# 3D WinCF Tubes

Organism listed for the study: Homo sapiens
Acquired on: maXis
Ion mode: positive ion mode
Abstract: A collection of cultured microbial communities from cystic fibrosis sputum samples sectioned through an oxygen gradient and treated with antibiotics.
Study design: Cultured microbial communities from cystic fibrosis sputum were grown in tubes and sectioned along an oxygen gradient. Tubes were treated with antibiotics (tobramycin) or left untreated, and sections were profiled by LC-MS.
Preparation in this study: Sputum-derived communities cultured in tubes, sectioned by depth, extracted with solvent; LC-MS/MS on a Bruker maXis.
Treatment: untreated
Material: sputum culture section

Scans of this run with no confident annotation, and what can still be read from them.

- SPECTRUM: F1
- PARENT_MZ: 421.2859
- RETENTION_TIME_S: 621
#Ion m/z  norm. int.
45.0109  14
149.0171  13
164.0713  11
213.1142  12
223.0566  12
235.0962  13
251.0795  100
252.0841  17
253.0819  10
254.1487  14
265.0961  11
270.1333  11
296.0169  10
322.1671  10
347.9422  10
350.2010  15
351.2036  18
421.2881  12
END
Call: Ion formula probably C27H37N2O2+.
Possible structures for C27H36N2O2 [M+H]+ (probability): CCCCC(CC)CNc1ccc(NCCC(C)C)c2c1C(=O)c1ccccc1C2=O, p=0.13; 1-(2-ethylhexylamino)-4-(pentylamino)anthracene-9,10-dione, CCCCCNc1ccc(NCC(CC)CCCC)c2c1C(=O)c1ccccc1C2=O, p=0.08; something else, p=0.79
Peak assignments: 164.0713 C9H10NO2+; 251.0795 C15H11N2O2+; 265.0961 C16H13N2O2+; 351.2036 C22H27N2O2+; 421.2881 C27H37N2O2+ precursor

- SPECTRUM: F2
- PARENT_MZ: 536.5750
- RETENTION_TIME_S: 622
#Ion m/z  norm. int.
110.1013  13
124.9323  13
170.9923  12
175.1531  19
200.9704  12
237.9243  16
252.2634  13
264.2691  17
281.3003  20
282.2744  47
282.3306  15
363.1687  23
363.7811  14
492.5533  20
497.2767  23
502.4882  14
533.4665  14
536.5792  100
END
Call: Ion formula probably C36H74NO+. This scan alone may not settle the call. Some main peaks are unassigned, so the spectrum may be mixed.

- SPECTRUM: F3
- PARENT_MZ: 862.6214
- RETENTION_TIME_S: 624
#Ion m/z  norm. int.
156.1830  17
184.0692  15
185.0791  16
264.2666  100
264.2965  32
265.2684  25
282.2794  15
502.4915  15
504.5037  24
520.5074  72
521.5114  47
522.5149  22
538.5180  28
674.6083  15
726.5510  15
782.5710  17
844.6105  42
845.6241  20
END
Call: Likely the lipid Hex2Cer 34:1;O2 (C46H87NO13, [M+H]+).
Peak assignments: 185.0791 C9H13O4+; 264.2666 C18H34N+; 282.2794 C18H36NO+; 520.5074 C34H66NO2+; 538.5180 C34H68NO3+; 674.6083 C43H80NO4+; 726.5510 C41H76NO9+; 782.5710 C44H80NO10+; 844.6105 C46H86NO12+

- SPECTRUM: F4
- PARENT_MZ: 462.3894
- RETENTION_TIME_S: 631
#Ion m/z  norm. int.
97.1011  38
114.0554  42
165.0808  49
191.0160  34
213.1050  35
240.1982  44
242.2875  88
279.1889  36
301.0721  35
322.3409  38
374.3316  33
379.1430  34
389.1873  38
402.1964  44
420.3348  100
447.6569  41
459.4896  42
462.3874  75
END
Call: Ion formula probably C27H53NNaO3+. Another ion of the same compound would help confirm this. Some main peaks are unassigned, so the spectrum may be mixed.

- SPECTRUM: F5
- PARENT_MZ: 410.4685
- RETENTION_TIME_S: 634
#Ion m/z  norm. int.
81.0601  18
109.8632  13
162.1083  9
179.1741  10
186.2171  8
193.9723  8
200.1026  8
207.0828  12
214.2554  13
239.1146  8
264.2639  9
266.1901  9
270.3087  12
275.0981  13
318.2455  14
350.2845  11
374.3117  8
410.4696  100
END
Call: Ion formula probably C28H60N+. This scan alone may not settle the call.

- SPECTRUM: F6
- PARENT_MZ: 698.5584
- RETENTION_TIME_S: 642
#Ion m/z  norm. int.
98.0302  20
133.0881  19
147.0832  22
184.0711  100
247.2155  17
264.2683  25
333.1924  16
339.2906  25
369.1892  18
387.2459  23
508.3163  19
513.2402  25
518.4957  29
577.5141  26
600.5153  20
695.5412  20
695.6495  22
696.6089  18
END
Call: Neutral losses: C6H12O6 to 518.4957. No confident formula. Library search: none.

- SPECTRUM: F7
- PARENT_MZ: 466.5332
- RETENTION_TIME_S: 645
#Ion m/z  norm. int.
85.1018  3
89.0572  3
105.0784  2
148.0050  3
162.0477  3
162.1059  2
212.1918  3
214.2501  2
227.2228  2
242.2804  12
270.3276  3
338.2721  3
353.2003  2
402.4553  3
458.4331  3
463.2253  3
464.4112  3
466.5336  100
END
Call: Ion formula probably C32H68N+.

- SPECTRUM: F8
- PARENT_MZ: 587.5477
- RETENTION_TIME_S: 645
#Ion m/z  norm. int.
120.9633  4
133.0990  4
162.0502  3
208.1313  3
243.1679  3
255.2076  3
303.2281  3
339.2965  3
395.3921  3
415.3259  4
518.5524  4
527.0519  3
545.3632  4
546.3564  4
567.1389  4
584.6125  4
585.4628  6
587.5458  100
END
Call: Composition C36H72N2NaO2+; not identified further. Another ion of the same compound would help confirm this.

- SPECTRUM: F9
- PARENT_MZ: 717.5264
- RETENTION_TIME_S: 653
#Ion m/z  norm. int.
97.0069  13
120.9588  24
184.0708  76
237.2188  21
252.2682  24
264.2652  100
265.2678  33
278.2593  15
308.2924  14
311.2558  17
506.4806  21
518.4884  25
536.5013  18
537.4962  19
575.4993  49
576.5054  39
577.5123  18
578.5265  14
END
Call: Ion formula probably C39H75NO8P+. The selected precursor is its M+1 isotope peak.

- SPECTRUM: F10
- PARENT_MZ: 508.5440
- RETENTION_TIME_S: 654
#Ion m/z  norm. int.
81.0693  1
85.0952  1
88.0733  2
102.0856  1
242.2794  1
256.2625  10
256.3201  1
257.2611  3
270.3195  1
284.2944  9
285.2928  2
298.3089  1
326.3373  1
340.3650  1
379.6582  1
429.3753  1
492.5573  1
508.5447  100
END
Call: Likely formula C34H69NO ([M+H]+, ion C34H70NO+).
Possible structures for C34H69NO [M+H]+ (probability): N-octadecylhexadecanamide, CCCCCCCCCCCCCCCCCCNC(=O)CCCCCCCCCCCCCCC, p=0.30; N-hexadecyloctadecanamide, CCCCCCCCCCCCCCCCCC(=O)NCCCCCCCCCCCCCCCC, p=0.30; something else, p=0.40
Peak assignments: 81.0693 C6H9+; 256.2625 C16H34NO+; 284.2944 C18H38NO+; 298.3089 C19H40NO+; 508.5447 C34H70NO+ precursor

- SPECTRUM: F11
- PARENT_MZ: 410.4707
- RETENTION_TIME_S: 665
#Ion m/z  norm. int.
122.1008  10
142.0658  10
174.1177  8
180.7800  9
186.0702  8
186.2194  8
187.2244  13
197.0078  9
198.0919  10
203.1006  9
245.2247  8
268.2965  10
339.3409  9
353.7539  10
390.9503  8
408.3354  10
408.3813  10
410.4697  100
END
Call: Ion formula probably C28H60N+. This scan alone may not settle the call.

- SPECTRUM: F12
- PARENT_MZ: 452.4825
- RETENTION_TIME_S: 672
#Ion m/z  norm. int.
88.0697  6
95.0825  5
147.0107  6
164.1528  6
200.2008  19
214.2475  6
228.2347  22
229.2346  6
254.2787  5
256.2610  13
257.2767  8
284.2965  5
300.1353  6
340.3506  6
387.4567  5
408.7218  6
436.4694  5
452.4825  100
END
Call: Ion formula probably C30H62NO+.

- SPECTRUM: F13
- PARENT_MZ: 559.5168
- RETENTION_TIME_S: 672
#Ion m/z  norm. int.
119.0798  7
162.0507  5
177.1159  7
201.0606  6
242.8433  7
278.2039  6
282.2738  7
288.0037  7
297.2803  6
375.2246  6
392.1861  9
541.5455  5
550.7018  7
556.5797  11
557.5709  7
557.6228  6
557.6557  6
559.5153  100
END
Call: Ion formula probably C34H68N2NaO2+. Another ion of the same compound would help confirm this.

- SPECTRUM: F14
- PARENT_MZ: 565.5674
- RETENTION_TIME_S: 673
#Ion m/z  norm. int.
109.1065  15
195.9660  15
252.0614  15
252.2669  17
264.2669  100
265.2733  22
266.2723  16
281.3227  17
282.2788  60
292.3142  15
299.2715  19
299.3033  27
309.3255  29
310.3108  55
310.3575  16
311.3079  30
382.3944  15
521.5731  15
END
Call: Ion formula probably C36H73N2O2+. This scan alone may not settle the call.

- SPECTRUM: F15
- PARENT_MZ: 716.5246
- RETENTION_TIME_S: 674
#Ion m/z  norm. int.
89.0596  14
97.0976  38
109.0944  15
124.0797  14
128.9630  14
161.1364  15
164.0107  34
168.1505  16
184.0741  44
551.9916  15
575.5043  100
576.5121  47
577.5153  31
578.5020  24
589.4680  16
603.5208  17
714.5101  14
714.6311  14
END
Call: Ion formula probably C39H75NO8P+. Class: Glycerophospholipids.
Peak assignments: 164.0107 C4H7NO4P+; 575.5043 C37H67O4+; 576.5121 C33H71NO4P+; 577.5153 C37H69O4+
